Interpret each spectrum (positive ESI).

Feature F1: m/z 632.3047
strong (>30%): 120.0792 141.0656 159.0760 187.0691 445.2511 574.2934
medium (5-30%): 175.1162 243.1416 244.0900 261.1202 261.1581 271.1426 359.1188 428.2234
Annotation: No formula scored well. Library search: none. Eluted at 189 s.

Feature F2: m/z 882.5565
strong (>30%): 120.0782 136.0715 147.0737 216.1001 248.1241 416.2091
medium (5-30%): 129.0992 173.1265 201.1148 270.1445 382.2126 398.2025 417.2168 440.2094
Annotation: Small ions: 147.0737 C5H11N2O3+. No formula scored well. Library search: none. Eluted at 334 s.

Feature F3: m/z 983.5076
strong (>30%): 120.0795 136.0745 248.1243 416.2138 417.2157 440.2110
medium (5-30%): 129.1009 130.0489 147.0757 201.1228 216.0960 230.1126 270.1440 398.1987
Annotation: No formula scored well. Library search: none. Eluted at 336 s.

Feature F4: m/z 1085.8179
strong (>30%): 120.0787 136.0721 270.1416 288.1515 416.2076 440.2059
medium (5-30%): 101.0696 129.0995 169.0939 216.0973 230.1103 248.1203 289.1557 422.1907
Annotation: Small ions: 101.0696 C4H9N2O+. No formula scored well. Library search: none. Eluted at 349 s.

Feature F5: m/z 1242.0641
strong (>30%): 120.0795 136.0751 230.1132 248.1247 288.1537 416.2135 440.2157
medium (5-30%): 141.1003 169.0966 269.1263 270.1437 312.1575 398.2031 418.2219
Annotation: No formula scored well. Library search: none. Eluted at 361 s.

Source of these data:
Organism or sample type: Homo sapiens
Instrument: maXis
Material: plasma
Data set: S aureus infection biomarkers
